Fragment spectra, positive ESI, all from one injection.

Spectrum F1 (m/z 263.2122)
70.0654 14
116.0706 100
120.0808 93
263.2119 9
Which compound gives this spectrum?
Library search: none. No formula scored well. By mass alone: 120.0808 C8H10N+, 70.0654 C4H8N+. Often a marker: 120.0808 (phenylalanine immonium); isomers are possible. It comes off at 2.0 min.

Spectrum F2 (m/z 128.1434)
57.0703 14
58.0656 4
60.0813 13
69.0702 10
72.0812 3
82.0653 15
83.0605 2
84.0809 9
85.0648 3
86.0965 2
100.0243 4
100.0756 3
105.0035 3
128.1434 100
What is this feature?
Ion formula C8H18N+; adduct and structure open. Class: Organonitrogen compounds. It comes off at 1.0 min.
Peaks:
- m/z 57.0703 C4H9+ loss of C4H9N
- m/z 58.0656 C3H8N+ loss of C5H10
- m/z 60.0813 C3H10N+ loss of C5H8
- m/z 69.0702 C5H9+ loss of C3H9N
- m/z 72.0812 C4H10N+ loss of C4H8
- m/z 84.0809 C5H10N+ loss of C3H8
- m/z 86.0965 C5H12N+ loss of C3H6
- m/z 128.1434 precursor

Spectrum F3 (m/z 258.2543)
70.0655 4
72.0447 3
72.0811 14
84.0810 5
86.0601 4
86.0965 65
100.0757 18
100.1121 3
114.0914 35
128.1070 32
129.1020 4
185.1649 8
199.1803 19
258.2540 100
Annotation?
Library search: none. Formula candidates: C14H32N3O+ (98% of fragment height). Losses from the precursor: C3H9N to 199.1803. By mass alone: 129.1020 C6H13N2O+, 128.1070 C7H14NO+, 114.0914 C6H12NO+, 100.0757 C5H10NO+, 86.0965 C5H12N+, 86.0601 C4H8NO+, 84.0810 C5H10N+, 72.0811 C4H10N+, 70.0655 C4H8N+. Often a marker: 86.0965 (leucine or isoleucine immonium); isomers are possible. It comes off at 0.4 min.

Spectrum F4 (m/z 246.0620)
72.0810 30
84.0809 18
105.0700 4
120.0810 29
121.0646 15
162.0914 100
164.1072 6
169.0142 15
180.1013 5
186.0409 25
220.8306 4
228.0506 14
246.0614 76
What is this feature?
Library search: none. Formula candidates: C10H16NO2S2+ (88% of fragment height). Losses from the precursor: H2O to 228.0506, C2H4O2 to 186.0409. By mass alone: 84.0809 C5H10N+, 72.0810 C4H10N+. Often a marker: 84.0809 (lysine or pipecolate immonium); isomers are possible. It comes off at 1.0 min.

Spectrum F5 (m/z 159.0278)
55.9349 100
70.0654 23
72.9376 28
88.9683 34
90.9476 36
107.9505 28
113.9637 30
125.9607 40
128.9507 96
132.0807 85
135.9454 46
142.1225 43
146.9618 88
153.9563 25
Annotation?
Likely inorganic or metal-containing ion. It comes off at 1.8 min.

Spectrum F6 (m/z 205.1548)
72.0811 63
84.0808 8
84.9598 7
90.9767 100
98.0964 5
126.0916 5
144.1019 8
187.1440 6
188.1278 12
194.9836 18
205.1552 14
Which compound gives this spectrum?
Ion C9H21N2O3+, likely [M+H]+ of C9H20N2O3; structure open. Some main peaks are unassigned, so the spectrum may be mixed. It comes off at 0.3 min.

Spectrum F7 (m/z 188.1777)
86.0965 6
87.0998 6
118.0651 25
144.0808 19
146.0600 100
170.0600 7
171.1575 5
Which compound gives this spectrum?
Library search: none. No formula scored well. By mass alone: 86.0965 C5H12N+. It comes off at 0.9 min.

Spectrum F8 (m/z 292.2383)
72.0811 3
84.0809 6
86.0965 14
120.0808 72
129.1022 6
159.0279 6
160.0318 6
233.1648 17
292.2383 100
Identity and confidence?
Ion C17H30N3O+, likely [M]+ of C17H30N3O; structure open. It comes off at 0.5 min.
Ranked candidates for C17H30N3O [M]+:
- 14% C[N+](C)(C)CCCCCNC(=O)C(N)Cc1ccccc1 (in silico)
- 86% none of these
Peaks:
- m/z 72.0811 C4H10N+
- m/z 84.0809 C5H10N+
- m/z 86.0965 C5H12N+
- m/z 120.0808 C8H10N+
- m/z 129.1022 C6H13N2O+
- m/z 233.1648 C14H21N2O+ loss of C3H9N
- m/z 292.2383 precursor

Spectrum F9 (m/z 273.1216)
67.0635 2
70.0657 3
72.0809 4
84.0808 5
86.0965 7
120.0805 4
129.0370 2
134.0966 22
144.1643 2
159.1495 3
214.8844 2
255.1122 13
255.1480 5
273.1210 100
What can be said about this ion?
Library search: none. No formula scored well. Losses from the precursor: H2O to 255.1122. By mass alone: 159.1495 C8H19N2O+, 134.0966 C9H12N+, 120.0805 C8H10N+, 86.0965 C5H12N+, 84.0808 C5H10N+, 72.0809 C4H10N+, 70.0657 C4H8N+. Often a marker: 120.0805 (phenylalanine immonium), 86.0965 (leucine or isoleucine immonium), 84.0808 (lysine or pipecolate immonium); isomers are possible. It comes off at 2.4 min.

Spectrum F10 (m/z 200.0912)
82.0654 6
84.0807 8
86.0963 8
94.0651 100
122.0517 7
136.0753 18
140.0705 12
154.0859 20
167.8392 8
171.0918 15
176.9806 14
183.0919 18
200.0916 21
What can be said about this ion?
Ion C9H14NO4+, likely [M+H]+ of C9H13NO4; structure open. It comes off at 1.4 min.
Peaks:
- m/z 82.0654 C5H8N+
- m/z 84.0807 C5H10N+
- m/z 86.0963 C5H12N+
- m/z 94.0651 C6H8N+
- m/z 136.0753 C8H10NO+ loss of CH2O2 + H2O
- m/z 140.0705 C7H10NO2+ loss of C2H4O2
- m/z 154.0859 C8H12NO2+ loss of CH2O2
- m/z 200.0916 precursor

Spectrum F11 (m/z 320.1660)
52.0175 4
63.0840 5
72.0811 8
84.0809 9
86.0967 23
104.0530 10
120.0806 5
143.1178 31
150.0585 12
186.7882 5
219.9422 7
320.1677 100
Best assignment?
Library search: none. No formula scored well. By mass alone: 120.0806 C8H10N+, 86.0967 C5H12N+, 84.0809 C5H10N+, 72.0811 C4H10N+. Often a marker: 120.0806 (phenylalanine immonium), 86.0967 (leucine or isoleucine immonium), 84.0809 (lysine or pipecolate immonium); isomers are possible. It comes off at 2.1 min.

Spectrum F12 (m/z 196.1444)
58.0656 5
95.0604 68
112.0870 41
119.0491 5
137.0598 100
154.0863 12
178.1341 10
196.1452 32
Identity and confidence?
Ion C10H18N3O+, likely [M+H]+ of C10H17N3O; structure open. It comes off at 1.1 min.
Ranked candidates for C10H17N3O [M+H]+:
- 10% N-[2-(1H-imidazol-4-yl)ethyl]-3-methylbutanamide, CC(C)CC(=O)NCCc1c[nH]cn1
- 90% none of these
Peaks:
- m/z 58.0656 C3H8N+
- m/z 95.0604 C5H7N2+
- m/z 112.0870 C5H10N3+ loss of C5H8O
- m/z 178.1341 C10H16N3+ loss of H2O
- m/z 196.1452 precursor

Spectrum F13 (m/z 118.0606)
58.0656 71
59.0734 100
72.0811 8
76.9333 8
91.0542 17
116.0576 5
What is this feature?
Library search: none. No formula scored well. It comes off at 1.3 min.

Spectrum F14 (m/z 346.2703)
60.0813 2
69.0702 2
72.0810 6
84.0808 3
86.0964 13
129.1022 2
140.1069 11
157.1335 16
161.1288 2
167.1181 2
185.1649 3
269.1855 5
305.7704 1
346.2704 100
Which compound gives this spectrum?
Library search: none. Formula candidates: C17H36N3O4+ (89% of fragment height). Assuming C17H36N3O4+: peaks explained: 269.1855 C14H25N2O3+, 185.1649 C10H21N2O+, 167.1181 C9H15N2O+, 161.1288 C7H17N2O2+, 157.1335 C8H17N2O+, 140.1069 C8H14NO+, 129.1022 C6H13N2O+, 86.0964 C5H12N+, 84.0808 C5H10N+, 72.0810 C4H10N+, 69.0702 C5H9+, 60.0813 C3H10N+. It comes off at 0.5 min.

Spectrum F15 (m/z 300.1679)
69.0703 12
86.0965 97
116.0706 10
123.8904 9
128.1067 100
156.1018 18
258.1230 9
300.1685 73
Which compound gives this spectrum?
[M+Na]+ of C15H23N3O2; best candidate, uncertain: 2-acetamido-N-(4-aminobutyl)-3-phenylpropanamide, CC(=O)NC(Cc1ccccc1)C(=O)NCCCCN. Another ion of the same compound would help confirm this. It comes off at 1.5 min.
Peaks:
- m/z 69.0703 C5H9+
- m/z 86.0965 C5H12N+
- m/z 116.0706 C5H10NO2+
- m/z 128.1067 C7H14NO+
- m/z 156.1018 C8H14NO2+
- m/z 300.1685 precursor

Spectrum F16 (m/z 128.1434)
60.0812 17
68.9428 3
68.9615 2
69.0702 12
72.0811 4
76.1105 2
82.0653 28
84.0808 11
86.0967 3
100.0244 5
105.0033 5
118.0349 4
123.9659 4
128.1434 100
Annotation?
Ion formula C8H18N+; adduct and structure open. Class: Organonitrogen compounds. It comes off at 1.8 min.
Peaks:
- m/z 60.0812 C3H10N+ loss of C5H8
- m/z 69.0702 C5H9+ loss of C3H9N
- m/z 72.0811 C4H10N+ loss of C4H8
- m/z 84.0808 C5H10N+ loss of C3H8
- m/z 86.0967 C5H12N+ loss of C3H6
- m/z 128.1434 precursor

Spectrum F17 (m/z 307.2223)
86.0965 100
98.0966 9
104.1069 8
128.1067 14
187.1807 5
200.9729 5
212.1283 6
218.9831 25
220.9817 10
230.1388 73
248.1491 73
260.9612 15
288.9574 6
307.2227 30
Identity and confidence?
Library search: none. No formula scored well. Losses from the precursor: C3H9N to 248.1491. By mass alone: 128.1067 C7H14NO+, 104.1069 C5H14NO+, 98.0966 C6H12N+, 86.0965 C5H12N+. Often a marker: 86.0965 (leucine or isoleucine immonium); isomers are possible. It comes off at 0.2 min.

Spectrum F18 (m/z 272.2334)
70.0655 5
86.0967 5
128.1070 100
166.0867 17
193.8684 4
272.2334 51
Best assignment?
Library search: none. Formula candidates: C14H30N3O2+ (64% of fragment height). By mass alone: 128.1070 C7H14NO+, 86.0967 C5H12N+, 70.0655 C4H8N+. It comes off at 1.7 min.

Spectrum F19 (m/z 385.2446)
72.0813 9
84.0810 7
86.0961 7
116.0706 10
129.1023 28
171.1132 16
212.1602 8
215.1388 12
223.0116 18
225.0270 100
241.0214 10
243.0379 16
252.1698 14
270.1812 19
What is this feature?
Ion formula C18H33N4O5+; adduct and structure open. A better scan would help confirm this. Some main peaks are unassigned, so the spectrum may be mixed. It comes off at 1.7 min.

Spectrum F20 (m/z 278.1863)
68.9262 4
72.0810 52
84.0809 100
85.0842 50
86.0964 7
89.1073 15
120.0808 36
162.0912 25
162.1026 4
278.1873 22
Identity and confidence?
Likely 2-acetamido-N-(4-aminobutyl)-3-phenylpropanamide, CC(=O)NC(Cc1ccccc1)C(=O)NCCCCN (C15H23N3O2, [M+H]+). Class: Carboxylic acids and derivatives. It comes off at 1.5 min.
Ranked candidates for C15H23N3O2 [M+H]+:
- 70% 2-acetamido-N-(4-aminobutyl)-3-phenylpropanamide, CC(=O)NC(Cc1ccccc1)C(=O)NCCCCN
- 30% none of these
Peaks:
- m/z 72.0810 C4H10N+
- m/z 84.0809 C5H10N+
- m/z 86.0964 C5H12N+
- m/z 89.1073 C4H13N2+
- m/z 120.0808 C8H10N+ phenylalanine immonium
- m/z 162.0912 C10H12NO+
- m/z 162.1026 C9H12N3+
- m/z 278.1873 precursor

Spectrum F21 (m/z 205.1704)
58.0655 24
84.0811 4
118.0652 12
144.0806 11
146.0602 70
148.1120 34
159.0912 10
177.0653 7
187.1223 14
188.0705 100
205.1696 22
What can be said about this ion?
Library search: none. No formula scored well. By mass alone: 148.1120 C10H14N+, 118.0652 C8H8N+, 58.0655 C3H8N+. It comes off at 1.3 min.

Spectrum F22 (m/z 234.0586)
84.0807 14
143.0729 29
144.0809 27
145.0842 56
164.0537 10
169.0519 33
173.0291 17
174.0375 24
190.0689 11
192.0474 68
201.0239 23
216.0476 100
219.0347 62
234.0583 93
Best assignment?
Ion C12H12NO2S+, likely [M+H]+ of C12H11NO2S; structure open. It comes off at 2.3 min.
Peaks:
- m/z 143.0729 C10H9N+•
- m/z 144.0809 C10H10N+ loss of C2H2O2S
- m/z 164.0537 C9H10NS+ loss of C3H2O2
- m/z 169.0519 C11H7NO+•
- m/z 173.0291 C10H7NS+•
- m/z 174.0375 C10H8NS+ loss of C2H4O2
- m/z 190.0689 C11H12NS+ loss of CO2
- m/z 192.0474 C10H10NOS+ loss of C2H2O
- m/z 201.0239 C11H7NOS+•
- m/z 216.0476 C12H10NOS+ loss of H2O
- m/z 219.0347 C11H9NO2S+•
- m/z 234.0583 precursor

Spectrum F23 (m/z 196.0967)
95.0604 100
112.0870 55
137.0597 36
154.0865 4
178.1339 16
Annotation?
Ion formula C10H14NO3+; adduct and structure open. It comes off at 0.9 min.

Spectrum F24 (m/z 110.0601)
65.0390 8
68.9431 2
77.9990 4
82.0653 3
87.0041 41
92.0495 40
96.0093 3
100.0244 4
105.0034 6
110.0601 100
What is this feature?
Ion formula probably C6H8NO+. It comes off at 1.1 min.
Peaks:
- m/z 65.0390 C5H5+ loss of CH3NO
- m/z 82.0653 C5H8N+ loss of CO
- m/z 92.0495 C6H6N+ loss of H2O
- m/z 110.0601 precursor

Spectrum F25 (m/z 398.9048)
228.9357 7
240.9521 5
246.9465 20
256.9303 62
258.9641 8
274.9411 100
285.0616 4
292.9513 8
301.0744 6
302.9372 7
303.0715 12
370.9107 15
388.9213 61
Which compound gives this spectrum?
Likely inorganic or metal-containing ion. It comes off at 0.2 min.

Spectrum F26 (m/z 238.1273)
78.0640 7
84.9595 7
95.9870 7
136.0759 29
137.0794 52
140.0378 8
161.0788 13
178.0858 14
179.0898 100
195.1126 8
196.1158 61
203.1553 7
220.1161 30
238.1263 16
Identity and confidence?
Ion formula probably C12H17N2O3+. What was isolated is the M+1 isotope of that ion. It comes off at 1.7 min.

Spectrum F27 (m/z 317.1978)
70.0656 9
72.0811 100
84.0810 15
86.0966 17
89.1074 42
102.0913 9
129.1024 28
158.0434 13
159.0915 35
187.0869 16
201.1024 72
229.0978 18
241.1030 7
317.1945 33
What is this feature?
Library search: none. Formula candidates: C17H25N4O2+ (84% of fragment height). By mass alone: 159.0915 C10H11N2+, 129.1024 C6H13N2O+, 102.0913 C5H12NO+, 89.1074 C4H13N2+, 86.0966 C5H12N+, 84.0810 C5H10N+, 72.0811 C4H10N+, 70.0656 C4H8N+. Often a marker: 159.0915 (tryptophan immonium), 86.0966 (leucine or isoleucine immonium); isomers are possible. It comes off at 2.2 min.

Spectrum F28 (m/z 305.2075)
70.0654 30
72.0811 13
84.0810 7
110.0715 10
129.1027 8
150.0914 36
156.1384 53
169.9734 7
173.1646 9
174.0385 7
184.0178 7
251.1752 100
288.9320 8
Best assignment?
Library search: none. Formula candidates: C14H29N2O5+ (74% of fragment height). If right, neutral C14H28N2O5, [M+H]+. Assuming C14H29N2O5+: main product ions: 251.1752 C14H23N2O2+, 173.1646 C9H21N2O+, 156.1384 C9H18NO+, 150.0914 C9H12NO+, 129.1027 C6H13N2O+, 84.0810 C5H10N+, 72.0811 C4H10N+, 70.0654 C4H8N+. Losses from the precursor: 3 H2O to 251.1752. It comes off at 0.7 min.

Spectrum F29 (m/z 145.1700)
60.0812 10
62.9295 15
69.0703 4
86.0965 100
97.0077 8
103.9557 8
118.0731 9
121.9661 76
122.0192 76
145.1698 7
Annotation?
Ion formula C8H21N2+; adduct and structure open. It comes off at 1.8 min.

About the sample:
Source given for the study: environmental samples
Mass spectrometer: Q Exactive
Preparation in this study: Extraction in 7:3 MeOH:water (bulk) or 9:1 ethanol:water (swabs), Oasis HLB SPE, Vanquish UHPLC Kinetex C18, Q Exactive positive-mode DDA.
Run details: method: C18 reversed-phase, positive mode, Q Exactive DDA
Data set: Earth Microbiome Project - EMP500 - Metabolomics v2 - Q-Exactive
